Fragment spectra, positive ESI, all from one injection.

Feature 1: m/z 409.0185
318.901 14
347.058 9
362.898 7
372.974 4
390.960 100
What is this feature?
Likely inorganic or metal-containing ion. Eluted at 10.4 min. Collision energy 35.

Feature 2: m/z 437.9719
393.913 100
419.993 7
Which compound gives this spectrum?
Likely inorganic or metal-containing ion. This scan alone may not settle the call. Eluted at 10.4 min. Collision energy 35.

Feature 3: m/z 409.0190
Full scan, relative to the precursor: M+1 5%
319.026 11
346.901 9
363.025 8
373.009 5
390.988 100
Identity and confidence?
Likely inorganic or metal-containing ion. This scan alone may not settle the call. Eluted at 10.4 min. Collision energy 35.

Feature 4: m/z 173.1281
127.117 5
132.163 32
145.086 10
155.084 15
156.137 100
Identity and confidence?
Ion formula probably C8H17N2O2+. This scan alone may not settle the call. Some main peaks are unassigned, so the spectrum may be mixed. Eluted at 11.6 min. Collision energy 35.

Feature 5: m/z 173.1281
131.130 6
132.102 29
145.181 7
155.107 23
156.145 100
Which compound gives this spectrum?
Ion formula probably C8H17N2O2+. This scan alone may not settle the call. Some main peaks are unassigned, so the spectrum may be mixed. Eluted at 11.6 min. Collision energy 35.

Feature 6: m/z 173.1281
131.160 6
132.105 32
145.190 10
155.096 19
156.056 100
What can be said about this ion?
Ion formula probably C8H17N2O2+. This scan alone may not settle the call. Some main peaks are unassigned, so the spectrum may be mixed. Eluted at 11.7 min. Collision energy 35.

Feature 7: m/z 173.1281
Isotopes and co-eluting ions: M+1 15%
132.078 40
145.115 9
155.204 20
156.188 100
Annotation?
The ion is C8H17N2O2+. This scan alone may not settle the call. Some main peaks are unassigned, so the spectrum may be mixed. Eluted at 11.7 min. Collision energy 35.

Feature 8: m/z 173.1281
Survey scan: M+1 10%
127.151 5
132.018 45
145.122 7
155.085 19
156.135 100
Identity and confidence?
Ion formula probably C8H17N2O2+. This scan alone may not settle the call. Some main peaks are unassigned, so the spectrum may be mixed. Eluted at 11.7 min. Collision energy 35.

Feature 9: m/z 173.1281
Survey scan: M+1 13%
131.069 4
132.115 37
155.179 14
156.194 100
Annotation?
Ion formula probably C8H17N2O2+. This scan alone may not settle the call. Some main peaks are unassigned, so the spectrum may be mixed. Eluted at 11.8 min. Collision energy 35.

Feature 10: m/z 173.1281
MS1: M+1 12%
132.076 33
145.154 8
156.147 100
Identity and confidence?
Ion formula probably C8H17N2O2+. This scan alone may not settle the call. Some main peaks are unassigned, so the spectrum may be mixed. Eluted at 11.8 min. Collision energy 35.

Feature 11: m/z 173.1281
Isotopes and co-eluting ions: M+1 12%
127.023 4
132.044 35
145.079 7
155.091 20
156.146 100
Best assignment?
Ion formula probably C8H17N2O2+. This scan alone may not settle the call. Some main peaks are unassigned, so the spectrum may be mixed. Eluted at 11.8 min. Collision energy 35.

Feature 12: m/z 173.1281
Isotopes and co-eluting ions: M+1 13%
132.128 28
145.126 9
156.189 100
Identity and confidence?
Ion formula probably C8H17N2O2+. This scan alone may not settle the call. Some main peaks are unassigned, so the spectrum may be mixed. Eluted at 11.9 min. Collision energy 35.

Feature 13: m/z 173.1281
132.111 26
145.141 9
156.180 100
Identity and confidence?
The ion is C8H17N2O2+. This scan alone may not settle the call. Some main peaks are unassigned, so the spectrum may be mixed. Eluted at 11.9 min. Collision energy 35.

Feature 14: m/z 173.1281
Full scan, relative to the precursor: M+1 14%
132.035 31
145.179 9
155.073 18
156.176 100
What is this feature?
The ion is C8H17N2O2+. This scan alone may not settle the call. Some main peaks are unassigned, so the spectrum may be mixed. Eluted at 12.0 min. Collision energy 35.

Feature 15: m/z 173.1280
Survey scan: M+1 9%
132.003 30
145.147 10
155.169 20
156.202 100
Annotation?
Ion formula probably C8H17N2O2+. This ion alone may not settle the call. Some main peaks are unassigned, so the spectrum may be mixed. Eluted at 12.0 min. Collision energy 35.

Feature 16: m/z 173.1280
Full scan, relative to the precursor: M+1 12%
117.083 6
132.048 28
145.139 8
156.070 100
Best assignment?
Ion formula probably C8H17N2O2+. This ion alone may not settle the call. Some main peaks are unassigned, so the spectrum may be mixed. Eluted at 12.1 min. Collision energy 35.

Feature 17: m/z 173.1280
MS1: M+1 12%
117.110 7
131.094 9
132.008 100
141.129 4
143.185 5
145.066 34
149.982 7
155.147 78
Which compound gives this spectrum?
Ion formula probably C8H17N2O2+. This ion alone may not settle the call. Some main peaks are unassigned, so the spectrum may be mixed. Eluted at 12.1 min. Collision energy 35.

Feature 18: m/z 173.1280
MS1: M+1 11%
132.140 18
156.101 100 C8H14NO2+ (loss of NH3)
Identity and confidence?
The ion is C8H17N2O2+. This scan alone may not settle the call. Eluted at 12.1 min. Collision energy 35.

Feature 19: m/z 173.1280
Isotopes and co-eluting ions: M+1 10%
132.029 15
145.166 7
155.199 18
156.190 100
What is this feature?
Ion formula probably C8H17N2O2+. This ion alone may not settle the call. Some main peaks are unassigned, so the spectrum may be mixed. Eluted at 12.1 min. Collision energy 35.

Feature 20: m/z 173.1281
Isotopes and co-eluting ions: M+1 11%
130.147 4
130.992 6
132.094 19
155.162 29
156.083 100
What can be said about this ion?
Ion formula probably C8H17N2O2+. This ion alone may not settle the call. Some main peaks are unassigned, so the spectrum may be mixed. Eluted at 12.2 min. Collision energy 35.

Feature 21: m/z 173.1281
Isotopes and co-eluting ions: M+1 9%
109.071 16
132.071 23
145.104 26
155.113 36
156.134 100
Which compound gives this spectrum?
Ion formula probably C8H17N2O2+. This ion alone may not settle the call. Some main peaks are unassigned, so the spectrum may be mixed. Eluted at 12.2 min. Collision energy 35.

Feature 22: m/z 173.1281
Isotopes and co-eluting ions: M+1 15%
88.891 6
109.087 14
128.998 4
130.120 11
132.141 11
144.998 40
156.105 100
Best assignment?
Ion formula probably C8H17N2O2+. Eluted at 12.2 min. Collision energy 35.

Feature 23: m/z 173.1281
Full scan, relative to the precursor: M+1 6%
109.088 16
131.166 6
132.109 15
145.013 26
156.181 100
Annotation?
Ion formula probably C8H17N2O2+. This scan alone may not settle the call. Some main peaks are unassigned, so the spectrum may be mixed. Eluted at 12.3 min. Collision energy 35.

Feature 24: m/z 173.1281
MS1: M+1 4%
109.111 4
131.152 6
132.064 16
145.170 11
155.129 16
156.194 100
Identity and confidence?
The ion is C8H17N2O2+. This scan alone may not settle the call. Some main peaks are unassigned, so the spectrum may be mixed. Eluted at 12.3 min. Collision energy 35.

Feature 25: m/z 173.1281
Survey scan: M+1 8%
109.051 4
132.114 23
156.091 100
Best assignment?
Ion formula probably C8H17N2O2+. This scan alone may not settle the call. Eluted at 12.3 min. Collision energy 35.

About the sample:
Source given for the study: Brassica oleracea var. capitata
Acquired on: LTQ-FT (Thermo Fisher Scientific)
Run details: tissue: leaf; cultivar: Kanroku; organism: Brassica oleracea var. capitata
Data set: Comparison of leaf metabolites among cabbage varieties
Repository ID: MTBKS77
